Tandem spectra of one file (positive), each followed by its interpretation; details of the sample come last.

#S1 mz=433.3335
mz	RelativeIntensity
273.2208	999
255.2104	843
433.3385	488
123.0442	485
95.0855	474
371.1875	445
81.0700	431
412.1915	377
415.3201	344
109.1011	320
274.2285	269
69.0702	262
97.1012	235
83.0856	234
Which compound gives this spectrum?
Ion formula probably C27H45O4+. Eluted at 5.5 min.
Fragment ions: 69.0702 C5H9+; 81.0700 C6H9+; 83.0856 C6H11+; 95.0855 C7H11+; 97.1012 C7H13+; 109.1011 C8H13+; 123.0442 C7H7O2+; 255.2104 C19H27+; 273.2208 C19H29O+; 415.3201 C27H43O3+ (H2O lost)
Candidates for C27H44O4 [M+H]+, with the chance of each: CC1COC(C2(O)OC3CC4C5CCC6CC(O)CCC6(C)C5CCC4(C)C3C2C)C1 (19%); Barbourgenin, CC1C2C(CC3C4CCC5CC(O)CCC5(C)C4CCC32C)OC12CCC(CO)CO2 (5%); CC1COC2(OC3CC4C5CCC6CC(O)CCC6(C)C5CCC4(C)C3C2C)C1CO (5%); CC1COC2(OC3CC4C5CCC6CC(O)CCC6(C)C5CCC4(C)C3C2C)C(O)C1 (3%); none of these (68%)

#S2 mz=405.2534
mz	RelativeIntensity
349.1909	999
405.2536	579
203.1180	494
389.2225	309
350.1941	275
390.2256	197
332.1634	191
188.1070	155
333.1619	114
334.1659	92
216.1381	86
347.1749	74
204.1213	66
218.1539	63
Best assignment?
Likely formula C26H32N2O2 ([M+H]+, ion C26H33N2O2+). This scan alone may not settle the call. Eluted at 5.5 min.
Fragment ions: 188.1070 C12H14NO+; 203.1180 C12H15N2O+; 216.1381 C14H18NO+; 218.1539 C14H20NO+; 332.1634 C22H22NO2+ (C4H11N lost); 333.1619 C21H21N2O2+ (C5H12 lost); 347.1749 C22H23N2O2+ (C4H10 lost); 349.1909 C22H25N2O2+ (C4H8 lost); 389.2225 C25H29N2O2+ (CH4 lost); 405.2536 precursor

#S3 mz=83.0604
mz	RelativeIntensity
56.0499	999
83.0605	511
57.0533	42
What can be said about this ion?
Likely formula C4H6N2 ([M+H]+, ion C4H7N2+). Eluted at 5.5 min.
Fragment ions: 56.0499 C3H6N+ (HCN lost); 83.0605 precursor
Candidates for C4H6N2 [M+H]+, with the chance of each: Fomepizole, Cc1cn[nH]c1 (15%); 4-methylimidazole, Cc1cnc[nH]1 (8%); 1-Methylimidazole, Cn1ccnc1 (8%); 2-Methylimidazole, Cc1ncc[nH]1 (4%); none of these (65%)

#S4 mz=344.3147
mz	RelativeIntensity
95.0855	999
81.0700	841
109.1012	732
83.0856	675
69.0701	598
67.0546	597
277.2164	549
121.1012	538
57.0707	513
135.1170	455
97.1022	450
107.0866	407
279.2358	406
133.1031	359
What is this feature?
Ion formula probably C20H42NO3+. Eluted at 5.6 min.
Fragment ions: 57.0707 C4H9+; 67.0546 C5H7+; 69.0701 C5H9+; 81.0700 C6H9+; 83.0856 C6H11+; 95.0855 C7H11+; 97.1022 C7H13+; 107.0866 C8H11+; 109.1012 C8H13+; 121.1012 C9H13+; 135.1170 C10H15+

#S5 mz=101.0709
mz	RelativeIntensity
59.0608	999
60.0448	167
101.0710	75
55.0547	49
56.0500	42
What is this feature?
Likely formula C4H8N2O ([M+H]+, ion C4H9N2O+). Class: Carboxylic acids and derivatives. This scan alone may not settle the call. Eluted at 5.6 min.
Fragment ions: 56.0500 C3H6N+ (CH3NO lost); 59.0608 C2H7N2+ (C2H2O lost); 60.0448 C2H6NO+ (C2H3N lost); 101.0710 precursor
Candidates for C4H8N2O [M+H]+, with the chance of each: CC(=O)N(C)C=N (in silico) (18%); none of these (82%)

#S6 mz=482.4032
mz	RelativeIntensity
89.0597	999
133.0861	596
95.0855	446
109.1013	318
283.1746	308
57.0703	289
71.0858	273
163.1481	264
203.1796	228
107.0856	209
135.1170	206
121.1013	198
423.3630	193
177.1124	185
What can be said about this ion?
Likely formula C25H52O7 ([M+NH4]+, ion C25H56NO7+). Class: Organooxygen compounds. This scan alone may not settle the call. Eluted at 5.6 min.
Fragment ions: 57.0703 C4H9+; 71.0858 C5H11+; 95.0855 C7H11+; 107.0856 C8H11+; 109.1013 C8H13+; 121.1013 C9H13+; 135.1170 C10H15+; 163.1481 C12H19+; 203.1796 C15H23+; 283.1746 C12H27O7+
Candidates for C25H52O7 [M+NH4]+, with the chance of each: CCCCCCCCCCCCCOCCOCCOCCOCCOCCOCCO (30%); CC(C)CCCCCCCCCCOCCOCCOCCOCCOCCOCCO (11%); none of these (59%)

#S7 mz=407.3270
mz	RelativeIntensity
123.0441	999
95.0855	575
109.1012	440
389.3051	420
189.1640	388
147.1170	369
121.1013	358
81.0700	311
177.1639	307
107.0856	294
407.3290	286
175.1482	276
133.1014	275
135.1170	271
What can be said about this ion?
Ion formula probably C29H43O+. This scan alone may not settle the call. Eluted at 5.6 min.
Fragment ions: 81.0700 C6H9+; 95.0855 C7H11+; 107.0856 C8H11+; 109.1012 C8H13+; 121.1013 C9H13+; 133.1014 C10H13+; 135.1170 C10H15+; 147.1170 C11H15+; 175.1482 C13H19+; 177.1639 C13H21+; 189.1640 C14H21+; 407.3290 precursor

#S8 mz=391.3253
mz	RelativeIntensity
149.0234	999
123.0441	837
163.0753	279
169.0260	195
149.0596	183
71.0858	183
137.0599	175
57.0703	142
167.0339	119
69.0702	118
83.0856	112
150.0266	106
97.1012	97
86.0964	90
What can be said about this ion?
Small ions: 97.1012 C7H13+, 86.0964 C5H12N+, 83.0856 C6H11+, 71.0858 C5H11+, 69.0702 C5H9+, 57.0703 C4H9+. Eluted at 5.6 min.

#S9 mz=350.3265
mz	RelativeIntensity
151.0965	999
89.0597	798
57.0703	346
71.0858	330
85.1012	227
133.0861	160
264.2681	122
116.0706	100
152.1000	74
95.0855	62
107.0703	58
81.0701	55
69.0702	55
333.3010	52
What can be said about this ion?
[M+NH4]+ of C19H40O4; a weak lead is 2-[2-(2-tridecoxyethoxy)ethoxy]ethanol, CCCCCCCCCCCCCOCCOCCOCCO or something close to it. Class: Organooxygen compounds. Eluted at 5.6 min.
Fragment ions: 57.0703 C4H9+; 69.0702 C5H9+; 71.0858 C5H11+; 81.0701 C6H9+; 85.1012 C6H13+; 95.0855 C7H11+; 107.0703 C4H11O3+; 151.0965 C6H15O4+; 264.2681 C18H34N+ (CH10O4 lost); 333.3010 C19H41O4+ (NH3 lost)
Candidates for C19H40O4 [M+NH4]+, with the chance of each: 2-[2-(2-tridecoxyethoxy)ethoxy]ethanol, CCCCCCCCCCCCCOCCOCCOCCO (57%); 2-[2-[2-(11-methyldodecoxy)ethoxy]ethoxy]ethanol, CC(C)CCCCCCCCCCOCCOCCOCCO (7%); none of these (36%)

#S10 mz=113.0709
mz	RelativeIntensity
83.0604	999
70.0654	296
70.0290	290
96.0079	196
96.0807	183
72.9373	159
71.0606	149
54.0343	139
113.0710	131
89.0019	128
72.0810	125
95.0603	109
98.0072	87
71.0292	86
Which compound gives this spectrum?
Likely formula C5H8N2O ([M+H]+, ion C5H9N2O+). Eluted at 5.6 min.
Fragment ions: 54.0343 C3H4N+ (C2H5NO lost); 70.0290 C3H4NO+ (C2H5N lost); 70.0654 C4H8N+ (HNCO lost); 71.0606 C3H7N2+ (C2H2O lost); 83.0604 C4H7N2+ (CH2O lost); 95.0603 C5H7N2+ (H2O lost); 113.0710 precursor

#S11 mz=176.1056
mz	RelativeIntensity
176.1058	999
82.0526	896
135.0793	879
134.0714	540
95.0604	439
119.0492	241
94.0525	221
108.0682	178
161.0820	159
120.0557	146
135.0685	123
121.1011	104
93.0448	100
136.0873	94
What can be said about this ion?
Ion formula probably C11H14NO+. This scan alone may not settle the call. Eluted at 5.6 min.
Fragment ions: 119.0492 C8H7O+ (C3H7N lost); 121.1011 C9H13+ (C2HNO lost); 135.0793 C9H11O+ (C2H3N lost); 176.1058 precursor

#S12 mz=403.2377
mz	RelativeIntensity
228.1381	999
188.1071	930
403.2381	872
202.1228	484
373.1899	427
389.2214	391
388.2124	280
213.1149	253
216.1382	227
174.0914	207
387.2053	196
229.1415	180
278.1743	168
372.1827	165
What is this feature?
No annotation. Eluted at 5.6 min.

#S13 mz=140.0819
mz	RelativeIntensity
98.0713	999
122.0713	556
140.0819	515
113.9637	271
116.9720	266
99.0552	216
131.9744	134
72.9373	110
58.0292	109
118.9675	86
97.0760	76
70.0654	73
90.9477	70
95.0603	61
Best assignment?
Likely formula C6H9N3O ([M+H]+, ion C6H10N3O+). Eluted at 5.6 min.
Fragment ions: 58.0292 C2H4NO+ (C4H6N2 lost); 70.0654 C4H8N+ (C2H2N2O lost); 95.0603 C5H7N2+ (CH3NO lost); 97.0760 C5H9N2+ (HNCO lost); 98.0713 C4H8N3+ (C2H2O lost); 99.0552 C4H7N2O+ (C2H3N lost); 122.0713 C6H8N3+ (H2O lost); 140.0819 precursor

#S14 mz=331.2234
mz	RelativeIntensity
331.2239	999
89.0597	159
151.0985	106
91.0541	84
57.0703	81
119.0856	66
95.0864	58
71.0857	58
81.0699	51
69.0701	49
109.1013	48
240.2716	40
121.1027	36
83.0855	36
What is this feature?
Ion formula probably C21H31O3+. Eluted at 5.6 min.
Fragment ions: 57.0703 C4H9+; 69.0701 C5H9+; 71.0857 C5H11+; 81.0699 C6H9+; 83.0855 C6H11+; 91.0541 C7H7+; 95.0864 C7H11+; 109.1013 C8H13+; 119.0856 C9H11+; 331.2239 precursor

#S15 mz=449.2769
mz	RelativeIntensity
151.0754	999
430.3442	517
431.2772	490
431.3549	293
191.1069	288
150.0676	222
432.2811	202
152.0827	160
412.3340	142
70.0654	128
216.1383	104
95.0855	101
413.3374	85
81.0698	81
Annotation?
Ion formula probably C28H37N2O3+. This scan alone may not settle the call. Eluted at 5.6 min.
Fragment ions: 70.0654 C4H8N+; 81.0698 C6H9+; 95.0855 C7H11+; 151.0754 C9H11O2+; 191.1069 C12H15O2+; 216.1383 C14H18NO+

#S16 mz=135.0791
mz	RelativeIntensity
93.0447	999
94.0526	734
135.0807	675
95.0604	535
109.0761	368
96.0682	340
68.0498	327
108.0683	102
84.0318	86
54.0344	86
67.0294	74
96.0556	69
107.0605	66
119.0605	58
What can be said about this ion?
Ion formula probably C9H11O+. This scan alone may not settle the call. Much of the strong signal is not assigned to this ion. Eluted at 5.6 min.

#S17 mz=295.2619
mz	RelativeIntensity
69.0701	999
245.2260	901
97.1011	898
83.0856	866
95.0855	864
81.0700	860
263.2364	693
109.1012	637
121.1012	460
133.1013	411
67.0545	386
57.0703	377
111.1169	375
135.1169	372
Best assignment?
A weak lead: FA 18:1;O methyl ester, C19H36O3, [M+H-H2O]+. Eluted at 5.6 min.
Fragment ions: 57.0703 C4H9+; 67.0545 C5H7+; 69.0701 C5H9+; 81.0700 C6H9+; 83.0856 C6H11+; 95.0855 C7H11+; 97.1011 C7H13+; 109.1012 C8H13+; 111.1169 C8H15+; 121.1012 C9H13+; 133.1013 C10H13+; 135.1169 C10H15+; 245.2260 C18H29+ (CH6O2 lost); 263.2364 C18H31O+ (CH4O lost)

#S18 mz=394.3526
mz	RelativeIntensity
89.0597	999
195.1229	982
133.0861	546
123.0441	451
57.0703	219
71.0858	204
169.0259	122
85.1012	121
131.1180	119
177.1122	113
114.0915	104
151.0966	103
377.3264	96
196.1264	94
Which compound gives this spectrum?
[M+NH4]+ of C21H44O5; a weak lead is 2-[2-[2-(2-tridecoxyethoxy)ethoxy]ethoxy]ethanol, CCCCCCCCCCCCCOCCOCCOCCOCCO or something close to it. Class: Organooxygen compounds. This scan alone may not settle the call. Eluted at 5.6 min.
Fragment ions: 57.0703 C4H9+; 71.0858 C5H11+; 85.1012 C6H13+; 151.0966 C6H15O4+; 195.1229 C8H19O5+; 377.3264 C21H45O5+ (NH3 lost)
Candidates for C21H44O5 [M+NH4]+, with the chance of each: 2-[2-[2-(2-tridecoxyethoxy)ethoxy]ethoxy]ethanol, CCCCCCCCCCCCCOCCOCCOCCOCCO (58%); none of these (42%)

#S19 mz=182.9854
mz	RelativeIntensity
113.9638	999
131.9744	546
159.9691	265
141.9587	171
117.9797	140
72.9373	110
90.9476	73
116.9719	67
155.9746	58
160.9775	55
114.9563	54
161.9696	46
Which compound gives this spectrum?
Likely inorganic or metal-containing ion. Eluted at 5.7 min.

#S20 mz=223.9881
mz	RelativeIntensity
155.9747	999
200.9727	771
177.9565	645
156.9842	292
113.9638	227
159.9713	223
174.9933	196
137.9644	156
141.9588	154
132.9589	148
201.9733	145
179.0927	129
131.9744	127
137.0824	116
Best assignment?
Likely inorganic or metal-containing ion. Eluted at 5.7 min.

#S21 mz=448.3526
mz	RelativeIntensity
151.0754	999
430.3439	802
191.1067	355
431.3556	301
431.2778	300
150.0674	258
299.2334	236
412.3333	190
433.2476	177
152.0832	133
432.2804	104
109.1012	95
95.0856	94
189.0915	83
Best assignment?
Neutral losses: H2O to 430.3439, 2 H2O to 412.3333. Ranked ion formulas (unconfirmed): C26H46N3O3+, score 0.74; C24H51NO4P+, score 0.13. The first would be C26H45N3O3 as [M+H]+. If C26H46N3O3+: peaks explained: 430.3439 C26H44N3O2+, 412.3333 C26H42N3O+, 299.2334 C16H31N2O3+, 191.1067 C12H15O2+, 189.0915 C12H13O2+, 151.0754 C9H11O2+, 109.1012 C8H13+, 95.0856 C7H11+. Eluted at 5.7 min.

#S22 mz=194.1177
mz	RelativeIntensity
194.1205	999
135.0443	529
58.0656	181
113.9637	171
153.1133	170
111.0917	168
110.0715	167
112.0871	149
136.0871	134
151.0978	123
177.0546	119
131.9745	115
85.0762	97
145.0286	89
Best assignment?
Neutral losses: C3H9N to 135.0443. Small ions: 85.0762 C4H9N2+, 58.0656 C3H8N+. Eluted at 5.7 min.

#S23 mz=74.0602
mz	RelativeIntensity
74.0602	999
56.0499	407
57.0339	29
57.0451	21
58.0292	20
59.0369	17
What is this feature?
Likely formula C3H7NO ([M+H]+, ion C3H8NO+). Eluted at 5.7 min.
Fragment ions: 56.0499 C3H6N+ (H2O lost); 57.0339 C3H5O+ (NH3 lost); 58.0292 C2H4NO+ (CH4 lost); 74.0602 precursor
Candidates for C3H7NO [M+H]+, with the chance of each: Aminoacetone, CC(=O)CN (42%); Acetone oxime, CC(C)=NO (6%); N-Methylacetamide, CNC(C)=O (3%); 3-Aminopropanal, NCCC=O (3%); none of these (46%)

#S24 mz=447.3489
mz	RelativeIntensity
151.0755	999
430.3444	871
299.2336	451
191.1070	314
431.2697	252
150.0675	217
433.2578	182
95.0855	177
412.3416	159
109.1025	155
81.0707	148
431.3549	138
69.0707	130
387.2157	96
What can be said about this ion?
Small ions: 109.1025 C8H13+, 95.0855 C7H11+, 81.0707 C6H9+, 69.0707 C5H9+. Eluted at 5.7 min.

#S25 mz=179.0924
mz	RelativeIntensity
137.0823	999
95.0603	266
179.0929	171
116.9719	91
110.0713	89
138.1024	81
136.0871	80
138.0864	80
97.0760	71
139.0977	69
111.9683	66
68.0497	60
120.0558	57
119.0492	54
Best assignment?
Likely formula C8H10N4O ([M+H]+, ion C8H11N4O+). Eluted at 5.7 min.
Fragment ions: 68.0497 C4H6N+; 95.0603 C5H7N2+ (C3H4N2O lost); 97.0760 C5H9N2+ (C3H2N2O lost); 110.0713 C5H8N3+ (C3H3NO lost); 120.0558 C6H6N3+ (C2H5NO lost); 136.0871 C7H10N3+ (HNCO lost); 137.0823 C6H9N4+ (C2H2O lost); 179.0929 precursor

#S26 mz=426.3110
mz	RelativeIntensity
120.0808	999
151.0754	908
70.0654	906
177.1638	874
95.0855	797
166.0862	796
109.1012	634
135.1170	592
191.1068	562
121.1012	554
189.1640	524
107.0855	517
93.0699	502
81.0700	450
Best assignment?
Small ions: 135.1170 C10H15+, 121.1012 C9H13+, 120.0808 C8H10N+, 109.1012 C8H13+, 107.0855 C8H11+, 95.0855 C7H11+, 93.0699 C7H9+, 81.0700 C6H9+, 70.0654 C4H8N+. Commonly read as 120.0808 (phenylalanine immonium), 70.0654 (proline immonium), though other structures fit. Ranked ion formulas (unconfirmed): C26H40N3O2+, score 0.13. Eluted at 5.7 min.

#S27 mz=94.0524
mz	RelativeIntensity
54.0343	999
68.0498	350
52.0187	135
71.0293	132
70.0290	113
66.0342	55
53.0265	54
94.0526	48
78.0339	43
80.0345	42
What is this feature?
Small ions: 66.0342 C4H4N+, 54.0343 C3H4N+, 52.0187 C3H2N+. Eluted at 5.7 min.

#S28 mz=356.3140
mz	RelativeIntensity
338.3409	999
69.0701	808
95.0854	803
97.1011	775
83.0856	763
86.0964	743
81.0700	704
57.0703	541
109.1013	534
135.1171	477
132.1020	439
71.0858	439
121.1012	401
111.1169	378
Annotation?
Likely formula C21H41NO3 ([M+H]+, ion C21H42NO3+). Eluted at 5.7 min.
Fragment ions: 57.0703 C4H9+; 69.0701 C5H9+; 71.0858 C5H11+; 81.0700 C6H9+; 83.0856 C6H11+; 86.0964 C5H12N+; 95.0854 C7H11+; 97.1011 C7H13+; 109.1013 C8H13+; 111.1169 C8H15+; 121.1012 C9H13+; 132.1020 C6H14NO2+; 135.1171 C10H15+

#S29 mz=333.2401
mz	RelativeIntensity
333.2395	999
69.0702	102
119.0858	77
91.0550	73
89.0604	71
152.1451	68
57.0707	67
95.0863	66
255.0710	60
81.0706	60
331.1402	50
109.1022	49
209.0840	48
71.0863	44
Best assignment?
Likely formula C19H34O3 ([M+Na]+, ion C19H34NaO3+). This scan alone may not settle the call. Eluted at 5.7 min.
Fragment ions: 57.0707 C4H9+; 69.0702 C5H9+; 71.0863 C5H11+; 81.0706 C6H9+; 91.0550 C7H7+; 95.0863 C7H11+; 109.1022 C8H13+; 119.0858 C9H11+; 333.2395 precursor

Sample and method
Source: Mus musculus
Acquired on: Q-Exactive
Preparation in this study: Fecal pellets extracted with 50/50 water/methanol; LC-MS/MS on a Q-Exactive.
Setting: On counter
Cage: 11
Time: collection 1
Treatment: room air control
Material: feces
Genotype: LDLR knockout
Medium: high-fat diet
Extract: 50/50 water/methanol
Latitude and longitude as deposited: 32.84 N, 117.26 W
Dose: 4 weeks
Dataset: Mouse Fecal Metabolites
